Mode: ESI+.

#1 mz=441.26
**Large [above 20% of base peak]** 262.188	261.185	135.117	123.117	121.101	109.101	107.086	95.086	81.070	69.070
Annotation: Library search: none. Formula: undetermined. By mass alone: 109.101 C8H13+, 107.086 C8H11+, 95.086 C7H11+, 81.070 C6H9+, 69.070 C5H9+. Elutes at 402 s.

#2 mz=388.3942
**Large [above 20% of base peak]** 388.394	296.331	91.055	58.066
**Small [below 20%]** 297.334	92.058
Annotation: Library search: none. Formula: undetermined. By mass alone: 91.055 C7H7+, 58.066 C3H8N+. Elutes at 407 s.

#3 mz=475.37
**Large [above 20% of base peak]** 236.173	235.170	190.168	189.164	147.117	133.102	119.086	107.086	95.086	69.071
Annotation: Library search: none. Formula: undetermined. By mass alone: 119.086 C9H11+, 107.086 C8H11+, 95.086 C7H11+, 69.071 C5H9+. Elutes at 410 s.

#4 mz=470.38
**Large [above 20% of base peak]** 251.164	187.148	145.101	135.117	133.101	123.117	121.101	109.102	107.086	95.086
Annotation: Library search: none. Formula: undetermined. By mass alone: 145.101 C11H13+, 109.102 C8H13+, 107.086 C8H11+, 95.086 C7H11+. Elutes at 426 s.

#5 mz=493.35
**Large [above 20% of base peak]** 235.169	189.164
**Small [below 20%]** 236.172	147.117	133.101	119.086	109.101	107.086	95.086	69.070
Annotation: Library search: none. Formula: undetermined. By mass alone: 119.086 C9H11+, 109.101 C8H13+, 107.086 C8H11+, 95.086 C7H11+, 69.070 C5H9+. Elutes at 426 s.

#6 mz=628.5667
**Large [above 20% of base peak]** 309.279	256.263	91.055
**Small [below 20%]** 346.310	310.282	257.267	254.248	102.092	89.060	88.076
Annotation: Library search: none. Formula: undetermined. By mass alone: 102.092 C5H12NO+, 91.055 C7H7+, 89.060 C4H9O2+, 88.076 C4H10NO+. Elutes at 455 s.

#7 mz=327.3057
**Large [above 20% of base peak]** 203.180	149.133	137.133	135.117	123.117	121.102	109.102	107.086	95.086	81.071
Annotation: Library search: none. Formula: undetermined. By mass alone: 149.133 C11H17+, 137.133 C10H17+, 109.102 C8H13+, 107.086 C8H11+, 95.086 C7H11+, 81.071 C6H9+. Elutes at 463 s.

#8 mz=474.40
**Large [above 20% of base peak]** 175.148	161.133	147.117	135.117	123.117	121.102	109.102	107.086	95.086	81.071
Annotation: Ion formula probably C31H53O3+. What was isolated is the M+1 isotope of that ion. Confidence 0.59. Elutes at 464 s.

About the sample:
Species: Euphorbiaceae
MS platform: Q-Exactive Plus
Preparation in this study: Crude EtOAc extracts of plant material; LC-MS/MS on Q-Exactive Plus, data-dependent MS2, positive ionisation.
Setting: New Caledonia
Material: plant crude extract
Extract: ethyl acetate
Method: Q-Exactive Plus, ddMS2, positive mode
Study: New Caledonian Euphorbiaceae part2
Accession: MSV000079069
